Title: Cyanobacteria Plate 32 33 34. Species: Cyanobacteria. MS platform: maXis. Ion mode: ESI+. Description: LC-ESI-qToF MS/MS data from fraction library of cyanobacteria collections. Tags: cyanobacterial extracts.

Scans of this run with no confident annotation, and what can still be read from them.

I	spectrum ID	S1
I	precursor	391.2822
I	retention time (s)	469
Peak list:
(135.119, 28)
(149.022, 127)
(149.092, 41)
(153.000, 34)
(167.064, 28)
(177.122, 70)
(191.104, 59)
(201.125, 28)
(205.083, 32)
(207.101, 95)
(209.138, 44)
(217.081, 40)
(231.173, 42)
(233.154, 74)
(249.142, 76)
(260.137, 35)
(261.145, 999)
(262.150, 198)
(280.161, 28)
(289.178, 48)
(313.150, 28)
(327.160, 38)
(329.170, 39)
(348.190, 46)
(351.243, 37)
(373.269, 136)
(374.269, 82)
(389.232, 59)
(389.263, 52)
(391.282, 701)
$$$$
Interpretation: Best ion formula, uncertain: C22H40NaO4+. This ion alone may not settle the call.
Peak assignments: m/z 391.282 C22H40NaO4+ precursor; m/z 373.269 C22H38NaO3+ (loss of H2O); m/z 289.178 C16H26NaO3+; m/z 261.145 C14H22NaO3+; m/z 231.173 C14H24NaO+; m/z 191.104 C10H16NaO2+; m/z 149.022 C6H6NaO3+

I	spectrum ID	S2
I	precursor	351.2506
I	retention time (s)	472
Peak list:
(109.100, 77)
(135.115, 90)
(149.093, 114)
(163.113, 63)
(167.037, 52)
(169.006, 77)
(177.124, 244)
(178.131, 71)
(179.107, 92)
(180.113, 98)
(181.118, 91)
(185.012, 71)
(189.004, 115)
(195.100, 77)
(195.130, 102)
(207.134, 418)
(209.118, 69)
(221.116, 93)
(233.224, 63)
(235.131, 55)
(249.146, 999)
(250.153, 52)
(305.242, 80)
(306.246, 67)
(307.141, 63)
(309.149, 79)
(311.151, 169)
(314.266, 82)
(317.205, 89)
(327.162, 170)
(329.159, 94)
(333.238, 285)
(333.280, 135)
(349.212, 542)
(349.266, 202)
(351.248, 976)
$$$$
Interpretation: Neutral losses: H2O to 333.238.

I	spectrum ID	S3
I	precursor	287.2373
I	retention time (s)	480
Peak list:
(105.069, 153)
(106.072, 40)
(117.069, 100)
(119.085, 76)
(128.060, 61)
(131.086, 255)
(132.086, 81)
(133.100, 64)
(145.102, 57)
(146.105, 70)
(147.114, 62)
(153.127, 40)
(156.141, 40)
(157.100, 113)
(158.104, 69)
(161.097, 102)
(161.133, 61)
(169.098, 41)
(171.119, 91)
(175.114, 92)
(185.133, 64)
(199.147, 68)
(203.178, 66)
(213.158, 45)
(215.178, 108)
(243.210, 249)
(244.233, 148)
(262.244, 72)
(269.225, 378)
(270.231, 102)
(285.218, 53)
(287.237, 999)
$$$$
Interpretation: A weak lead: FA 20:4, C20H32O2, [M+H-H2O]+.
Peak assignments: m/z 287.237 C20H31O+ precursor; m/z 269.225 C20H29+ (loss of H2O); m/z 243.210 C18H27+ (loss of C2H4O); m/z 203.178 C15H23+ (loss of C5H8O); m/z 199.147 C15H19+ (loss of C5H12O); m/z 185.133 C14H17+; m/z 161.133 C12H17+; m/z 157.100 C12H13+; m/z 153.127 C10H17O+; m/z 145.102 C11H13+; m/z 131.086 C10H11+; m/z 119.085 C9H11+; m/z 117.069 C9H9+; m/z 105.069 C8H9+

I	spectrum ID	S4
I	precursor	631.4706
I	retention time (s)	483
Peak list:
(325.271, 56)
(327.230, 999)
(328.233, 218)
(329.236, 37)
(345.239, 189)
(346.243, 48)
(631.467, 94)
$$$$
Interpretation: Best ion formula, uncertain: C40H64NaO4+.
Peak assignments: m/z 631.467 C40H64NaO4+ precursor; m/z 345.239 C20H34NaO3+; m/z 325.271 C18H38NaO3+

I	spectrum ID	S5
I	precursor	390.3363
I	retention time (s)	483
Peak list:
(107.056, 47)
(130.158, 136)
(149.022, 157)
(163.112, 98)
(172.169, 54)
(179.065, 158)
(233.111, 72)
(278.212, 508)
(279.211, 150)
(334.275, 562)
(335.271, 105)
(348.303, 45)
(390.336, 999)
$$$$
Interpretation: Best ion formula, uncertain: C25H44NO2+.
Peak assignments: m/z 390.336 C25H44NO2+ precursor; m/z 334.275 C21H36NO2+ (loss of C4H8); m/z 278.212 C17H28NO2+; m/z 172.169 C10H22NO+; m/z 163.112 C11H15O+; m/z 130.158 C8H20N+
Chance of each structure for C25H43NO2 [M+H]+: CCC(C)c1cc(CCC(=O)NCC(CC)C(C)CC)cc(C(C)CC)c1O (0.08); CCCCC(CC)CNC(=O)CCc1cc(C(C)(C)C)c(O)c(C(C)(C)C)c1 (0.03); other (0.89)

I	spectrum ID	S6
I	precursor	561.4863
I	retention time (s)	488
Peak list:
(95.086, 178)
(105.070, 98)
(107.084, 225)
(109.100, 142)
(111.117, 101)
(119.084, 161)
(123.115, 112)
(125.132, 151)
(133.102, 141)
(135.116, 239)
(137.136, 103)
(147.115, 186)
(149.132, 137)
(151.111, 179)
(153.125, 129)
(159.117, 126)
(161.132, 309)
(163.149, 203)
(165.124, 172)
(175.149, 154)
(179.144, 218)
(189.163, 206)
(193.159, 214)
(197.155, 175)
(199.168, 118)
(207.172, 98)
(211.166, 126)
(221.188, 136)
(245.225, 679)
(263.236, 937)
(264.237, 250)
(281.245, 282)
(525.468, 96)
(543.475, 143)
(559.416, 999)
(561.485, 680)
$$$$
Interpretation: Composition C36H65O4+; not identified further. Class: Fatty Acyls.
Peak assignments: m/z 561.485 C36H65O4+ precursor; m/z 543.475 C36H63O3+ (loss of H2O); m/z 525.468 C36H61O2+ (loss of 2 H2O); m/z 263.236 C18H31O+; m/z 245.225 C18H29+; m/z 199.168 C12H23O2+; m/z 193.159 C13H21O+; m/z 189.163 C14H21+; m/z 179.144 C12H19O+; m/z 175.149 C13H19+; m/z 161.132 C12H17+; m/z 159.117 C12H15+; m/z 151.111 C10H15O+; m/z 149.132 C11H17+; m/z 135.116 C10H15+; m/z 133.102 C10H13+; m/z 125.132 C9H17+; m/z 111.117 C8H15+; m/z 109.100 C8H13+; m/z 105.070 C8H9+; m/z 95.086 C7H11+

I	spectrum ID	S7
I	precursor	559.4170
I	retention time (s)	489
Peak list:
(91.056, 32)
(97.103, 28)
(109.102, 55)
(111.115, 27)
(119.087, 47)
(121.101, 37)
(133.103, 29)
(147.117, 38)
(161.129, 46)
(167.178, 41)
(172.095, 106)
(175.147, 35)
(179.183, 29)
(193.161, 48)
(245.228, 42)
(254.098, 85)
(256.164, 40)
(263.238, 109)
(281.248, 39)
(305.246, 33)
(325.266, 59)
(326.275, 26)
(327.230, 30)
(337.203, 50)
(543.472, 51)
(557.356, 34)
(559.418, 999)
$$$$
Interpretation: Fragments with one fitting formula: 167.178 C12H23+, 147.117 C11H15+, 121.101 C9H13+, 109.102 C8H13+.

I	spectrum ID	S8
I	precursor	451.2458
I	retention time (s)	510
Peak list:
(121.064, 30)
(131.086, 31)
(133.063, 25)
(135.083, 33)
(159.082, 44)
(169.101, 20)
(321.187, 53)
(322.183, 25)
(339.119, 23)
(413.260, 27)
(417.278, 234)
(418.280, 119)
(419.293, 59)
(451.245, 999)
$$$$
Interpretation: Fragments with one fitting formula: 169.101 C13H13+, 131.086 C10H11+.

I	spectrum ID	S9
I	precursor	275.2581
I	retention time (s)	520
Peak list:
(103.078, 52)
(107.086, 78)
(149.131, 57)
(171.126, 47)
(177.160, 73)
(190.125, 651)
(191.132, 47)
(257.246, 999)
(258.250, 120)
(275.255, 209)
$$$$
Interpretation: Best ion formula, uncertain: C16H35O3+. This ion alone may not settle the call.
Peak assignments: m/z 275.255 C16H35O3+ precursor; m/z 257.246 C16H33O2+ (loss of H2O); m/z 107.086 C8H11+

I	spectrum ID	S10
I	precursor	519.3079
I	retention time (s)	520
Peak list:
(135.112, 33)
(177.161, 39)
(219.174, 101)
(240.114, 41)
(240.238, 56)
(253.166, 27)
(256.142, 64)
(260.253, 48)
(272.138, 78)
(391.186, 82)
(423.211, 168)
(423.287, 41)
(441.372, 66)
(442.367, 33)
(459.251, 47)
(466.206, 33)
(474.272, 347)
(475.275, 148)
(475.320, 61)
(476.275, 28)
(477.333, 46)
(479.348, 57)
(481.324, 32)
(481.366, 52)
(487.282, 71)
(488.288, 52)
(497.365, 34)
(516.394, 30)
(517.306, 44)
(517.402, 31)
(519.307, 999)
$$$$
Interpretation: Neutral losses: CH4O to 487.282. Fragments with one fitting formula: 135.112 C5H15N2O2+.

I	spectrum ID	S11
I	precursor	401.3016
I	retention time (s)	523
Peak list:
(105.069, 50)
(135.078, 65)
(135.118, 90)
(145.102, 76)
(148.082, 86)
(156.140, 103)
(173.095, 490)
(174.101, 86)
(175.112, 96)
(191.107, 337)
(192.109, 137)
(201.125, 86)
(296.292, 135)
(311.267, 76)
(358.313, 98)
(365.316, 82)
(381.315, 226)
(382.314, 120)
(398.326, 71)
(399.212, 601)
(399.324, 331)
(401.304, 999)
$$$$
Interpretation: Fragments with one fitting formula: 145.102 C11H13+, 105.069 C8H9+.

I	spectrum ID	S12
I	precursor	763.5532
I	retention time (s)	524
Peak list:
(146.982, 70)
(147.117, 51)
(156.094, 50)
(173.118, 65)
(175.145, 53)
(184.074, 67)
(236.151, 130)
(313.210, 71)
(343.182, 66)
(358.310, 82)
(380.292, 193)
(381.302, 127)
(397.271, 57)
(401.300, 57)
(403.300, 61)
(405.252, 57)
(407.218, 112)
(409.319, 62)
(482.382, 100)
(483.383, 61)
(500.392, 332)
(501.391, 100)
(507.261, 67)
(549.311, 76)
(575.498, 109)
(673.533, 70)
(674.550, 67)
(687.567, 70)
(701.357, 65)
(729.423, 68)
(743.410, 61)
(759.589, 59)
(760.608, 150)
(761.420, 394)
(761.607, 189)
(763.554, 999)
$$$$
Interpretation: Fragments with one fitting formula: 173.118 C9H17O3+, 147.117 C11H15+.

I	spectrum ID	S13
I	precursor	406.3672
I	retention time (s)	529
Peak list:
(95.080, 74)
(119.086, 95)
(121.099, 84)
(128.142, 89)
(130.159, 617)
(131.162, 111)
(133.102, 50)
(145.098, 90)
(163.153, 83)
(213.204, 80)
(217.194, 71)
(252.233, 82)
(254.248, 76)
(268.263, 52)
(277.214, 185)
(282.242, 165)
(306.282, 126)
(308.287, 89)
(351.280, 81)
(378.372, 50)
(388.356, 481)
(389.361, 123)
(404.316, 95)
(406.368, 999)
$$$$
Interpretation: Best ion formula, uncertain: C26H48NO2+.
Peak assignments: m/z 406.368 C26H48NO2+ precursor; m/z 388.356 C26H46NO+ (loss of H2O); m/z 378.372 C25H48NO+ (loss of CO); m/z 282.242 C17H32NO2+; m/z 268.263 C17H34NO+; m/z 254.248 C16H32NO+; m/z 252.233 C16H30NO+; m/z 217.194 C16H25+; m/z 133.102 C10H13+; m/z 130.159 C8H20N+; m/z 119.086 C9H11+
Chance of each structure for C26H47NO2 [M+H]+: CC(C)CCCC(C)C1CCC2C3CCC(=NO)C(C)(CCCO)C3CCC12C (0.10); CCCCC(C)(O)CC=CC1C(O)CC2C=C(CCCCCN(CC)CC)CC21 (0.05); other (0.85)

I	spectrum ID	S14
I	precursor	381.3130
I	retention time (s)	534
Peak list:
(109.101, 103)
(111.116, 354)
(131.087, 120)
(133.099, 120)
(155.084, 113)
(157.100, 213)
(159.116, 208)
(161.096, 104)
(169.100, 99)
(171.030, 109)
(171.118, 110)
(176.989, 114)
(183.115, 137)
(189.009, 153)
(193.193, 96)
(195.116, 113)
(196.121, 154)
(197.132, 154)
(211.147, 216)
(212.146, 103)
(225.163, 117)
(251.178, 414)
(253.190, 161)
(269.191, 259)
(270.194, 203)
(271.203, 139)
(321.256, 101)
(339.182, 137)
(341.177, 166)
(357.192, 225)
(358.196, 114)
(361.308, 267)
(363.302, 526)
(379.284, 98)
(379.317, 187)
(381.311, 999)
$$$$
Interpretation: Neutral losses: H2O to 363.302. Formula candidates: C27H41O+, score 0.67; C22H41N2O3+, score 0.25. Under C27H41O+: fragment formulas: 363.302 C27H39+, 321.256 C24H33+, 269.191 C19H25O+, 251.178 C19H23+, 225.163 C17H21+, 211.147 C16H19+, 197.132 C15H17+, 195.116 C15H15+, 171.118 C13H15+, 169.100 C13H13+, 161.096 C11H13O+, 159.116 C12H15+, 157.100 C12H13+, 111.116 C8H15+, 109.101 C8H13+.

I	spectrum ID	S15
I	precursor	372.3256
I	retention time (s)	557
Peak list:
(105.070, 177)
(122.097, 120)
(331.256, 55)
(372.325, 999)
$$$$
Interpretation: Ion C25H42NO+, likely [M+H]+ of C25H41NO; structure open. Class: Fatty Acyls.
Peak assignments: m/z 372.325 C25H42NO+ precursor; m/z 122.097 C8H12N+; m/z 105.070 C8H9+
